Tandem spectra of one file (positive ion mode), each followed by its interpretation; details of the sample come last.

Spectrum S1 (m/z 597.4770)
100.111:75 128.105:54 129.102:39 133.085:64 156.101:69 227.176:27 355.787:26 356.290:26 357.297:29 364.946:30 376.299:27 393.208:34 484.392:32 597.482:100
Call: Fragments with one fitting formula: 100.111 C6H14N+. RT = 336 s

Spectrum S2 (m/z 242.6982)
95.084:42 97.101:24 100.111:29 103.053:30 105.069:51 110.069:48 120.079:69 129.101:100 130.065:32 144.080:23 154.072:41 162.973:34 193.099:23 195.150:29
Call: No confident match or formula. RT = 338 s

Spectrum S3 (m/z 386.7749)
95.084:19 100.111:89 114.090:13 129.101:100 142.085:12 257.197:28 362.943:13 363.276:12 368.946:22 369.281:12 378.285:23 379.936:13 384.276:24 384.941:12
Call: Fragments with one fitting formula: 100.111 C6H14N+. RT = 341 s

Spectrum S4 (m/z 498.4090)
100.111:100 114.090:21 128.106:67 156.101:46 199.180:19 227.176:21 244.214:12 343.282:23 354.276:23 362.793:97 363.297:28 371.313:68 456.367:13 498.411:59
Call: Mass differences fit C3H6 to 456.367. Fragments with one fitting formula: 100.111 C6H14N+. RT = 346 s

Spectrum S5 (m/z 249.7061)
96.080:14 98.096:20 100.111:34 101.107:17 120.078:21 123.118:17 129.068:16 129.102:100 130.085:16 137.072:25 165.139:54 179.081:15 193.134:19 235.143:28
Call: Unassigned. RT = 348 s

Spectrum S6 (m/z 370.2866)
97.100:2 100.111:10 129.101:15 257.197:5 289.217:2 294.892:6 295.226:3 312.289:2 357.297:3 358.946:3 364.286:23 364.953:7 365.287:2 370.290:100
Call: Fragments with one fitting formula: 100.111 C6H14N+, 97.100 C7H13+. RT = 350 s

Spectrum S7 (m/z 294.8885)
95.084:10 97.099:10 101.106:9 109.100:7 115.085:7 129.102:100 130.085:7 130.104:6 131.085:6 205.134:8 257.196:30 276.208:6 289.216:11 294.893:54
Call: No confident match or formula. RT = 352 s

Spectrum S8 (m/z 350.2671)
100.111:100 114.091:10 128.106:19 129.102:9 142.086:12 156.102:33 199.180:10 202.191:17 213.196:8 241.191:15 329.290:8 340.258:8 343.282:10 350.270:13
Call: Tentative composition C21H36NO3+. RT = 353 s

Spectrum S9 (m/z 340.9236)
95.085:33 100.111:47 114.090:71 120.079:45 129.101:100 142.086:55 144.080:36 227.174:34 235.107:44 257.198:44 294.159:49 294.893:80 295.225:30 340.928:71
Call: Fragments with one fitting formula: 100.111 C6H14N+. RT = 353 s

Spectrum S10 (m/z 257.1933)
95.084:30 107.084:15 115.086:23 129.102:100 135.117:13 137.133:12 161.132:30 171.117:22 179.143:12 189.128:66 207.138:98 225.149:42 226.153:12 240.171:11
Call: The ion at 129.102 would be the monomer if this is a proton-bound dimer. Fragments with one fitting formula: 137.133 C10H17+, 115.086 C5H11N2O+. RT = 354 s

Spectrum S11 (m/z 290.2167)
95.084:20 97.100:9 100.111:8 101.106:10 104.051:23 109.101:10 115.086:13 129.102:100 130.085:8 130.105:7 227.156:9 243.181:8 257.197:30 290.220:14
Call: Fragments with one fitting formula: 115.086 C5H11N2O+, 101.106 C5H13N2+, 100.111 C6H14N+, 97.100 C7H13+. RT = 358 s

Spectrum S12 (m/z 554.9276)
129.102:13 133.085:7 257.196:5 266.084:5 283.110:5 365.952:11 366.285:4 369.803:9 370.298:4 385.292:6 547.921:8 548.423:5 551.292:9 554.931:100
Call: Not annotated. RT = 359 s

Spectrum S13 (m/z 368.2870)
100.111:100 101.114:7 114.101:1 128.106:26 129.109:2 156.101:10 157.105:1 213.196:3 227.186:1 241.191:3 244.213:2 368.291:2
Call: Fragments with one fitting formula: 100.111 C6H14N+. Formula candidates: C20H38N3O3+ (84% of fragment height). RT = 361 s

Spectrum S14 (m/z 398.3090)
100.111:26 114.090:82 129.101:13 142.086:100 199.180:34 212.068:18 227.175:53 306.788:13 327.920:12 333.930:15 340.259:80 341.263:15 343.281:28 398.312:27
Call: Fragments with one fitting formula: 100.111 C6H14N+. RT = 364 s

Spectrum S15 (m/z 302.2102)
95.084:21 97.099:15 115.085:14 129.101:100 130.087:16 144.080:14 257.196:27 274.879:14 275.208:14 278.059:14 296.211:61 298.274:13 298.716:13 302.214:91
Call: Fragments with one fitting formula: 97.099 C7H13+. RT = 365 s

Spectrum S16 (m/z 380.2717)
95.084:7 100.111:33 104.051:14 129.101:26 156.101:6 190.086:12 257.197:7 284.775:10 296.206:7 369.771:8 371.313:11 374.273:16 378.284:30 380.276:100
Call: Fragments with one fitting formula: 100.111 C6H14N+. RT = 366 s

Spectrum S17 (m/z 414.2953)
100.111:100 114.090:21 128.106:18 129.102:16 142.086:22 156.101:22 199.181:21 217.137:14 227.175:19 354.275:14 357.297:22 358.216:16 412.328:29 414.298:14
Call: Mass differences fit C2H4O2 to 354.275. Fragments with one fitting formula: 100.111 C6H14N+. Formula candidates: C21H40N3O5+ (73% of fragment height). RT = 368 s

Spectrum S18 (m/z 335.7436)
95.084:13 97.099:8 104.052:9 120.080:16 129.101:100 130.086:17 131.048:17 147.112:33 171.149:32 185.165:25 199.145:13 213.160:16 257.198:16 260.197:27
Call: Fragments with one fitting formula: 97.099 C7H13+. RT = 369 s

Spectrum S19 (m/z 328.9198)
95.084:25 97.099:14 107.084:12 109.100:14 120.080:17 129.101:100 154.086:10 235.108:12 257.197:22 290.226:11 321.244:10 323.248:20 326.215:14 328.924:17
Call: Fragments with one fitting formula: 97.099 C7H13+. RT = 370 s

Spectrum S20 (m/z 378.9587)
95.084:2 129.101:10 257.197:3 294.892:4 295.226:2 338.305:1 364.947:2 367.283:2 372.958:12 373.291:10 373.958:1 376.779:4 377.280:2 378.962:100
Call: No annotation. RT = 371 s

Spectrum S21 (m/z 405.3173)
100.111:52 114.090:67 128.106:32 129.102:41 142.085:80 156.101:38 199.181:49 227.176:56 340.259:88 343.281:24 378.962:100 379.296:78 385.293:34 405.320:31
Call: Fragments with one fitting formula: 100.111 C6H14N+. RT = 373 s

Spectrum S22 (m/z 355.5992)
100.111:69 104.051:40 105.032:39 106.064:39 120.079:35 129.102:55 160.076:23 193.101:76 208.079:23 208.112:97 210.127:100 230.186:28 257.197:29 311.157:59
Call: Fragments with one fitting formula: 100.111 C6H14N+. RT = 373 s

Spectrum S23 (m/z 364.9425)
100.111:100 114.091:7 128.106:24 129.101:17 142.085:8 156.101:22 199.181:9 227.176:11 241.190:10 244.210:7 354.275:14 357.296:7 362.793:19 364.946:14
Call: Fragments with one fitting formula: 100.111 C6H14N+. RT = 374 s

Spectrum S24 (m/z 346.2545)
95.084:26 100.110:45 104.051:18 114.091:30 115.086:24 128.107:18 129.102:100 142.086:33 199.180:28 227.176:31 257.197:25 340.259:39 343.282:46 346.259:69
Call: Fragments with one fitting formula: 115.086 C5H11N2O+, 100.110 C6H14N+. RT = 375 s

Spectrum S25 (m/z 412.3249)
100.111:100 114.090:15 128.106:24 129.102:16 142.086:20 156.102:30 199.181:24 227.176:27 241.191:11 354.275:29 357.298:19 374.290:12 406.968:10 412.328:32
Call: Fragments with one fitting formula: 100.111 C6H14N+. RT = 376 s

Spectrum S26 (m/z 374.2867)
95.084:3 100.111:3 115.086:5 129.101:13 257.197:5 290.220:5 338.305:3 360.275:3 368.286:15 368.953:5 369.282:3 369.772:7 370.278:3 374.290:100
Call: Fragments with one fitting formula: 115.086 C5H11N2O+, 100.111 C6H14N+. RT = 376 s

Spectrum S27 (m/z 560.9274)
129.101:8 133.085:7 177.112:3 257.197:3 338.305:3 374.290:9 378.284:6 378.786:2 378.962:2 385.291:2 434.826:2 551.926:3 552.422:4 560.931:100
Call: Unassigned. RT = 377 s

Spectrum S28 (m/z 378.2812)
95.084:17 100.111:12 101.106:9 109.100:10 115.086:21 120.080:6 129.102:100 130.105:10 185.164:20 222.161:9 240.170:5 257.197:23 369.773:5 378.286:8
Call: Fragments with one fitting formula: 115.086 C5H11N2O+, 101.106 C5H13N2+, 100.111 C6H14N+. RT = 378 s

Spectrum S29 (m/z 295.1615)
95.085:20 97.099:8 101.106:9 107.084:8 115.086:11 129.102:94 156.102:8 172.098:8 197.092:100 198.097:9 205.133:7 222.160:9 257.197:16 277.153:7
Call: Formula candidates: C15H23N2O4+ (91% of fragment height). If right, neutral C15H22N2O4, [M+H]+. Under C15H23N2O4+: assigned ions: 197.092 C9H13N2O3+, 129.102 C6H13N2O+, 115.086 C5H11N2O+, 101.106 C5H13N2+, 97.099 C7H13+, 95.085 C7H11+. RT = 379 s

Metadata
Organism: Photorhabdus or Xenorhabdus
Instrument: impact
Preparation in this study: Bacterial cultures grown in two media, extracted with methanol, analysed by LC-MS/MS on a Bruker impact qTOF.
Method: Bruker impact qTOF LC-MS/MS
Extract: methanol
Material: bacterial culture extract
Project: PhotoXeno Thai screen
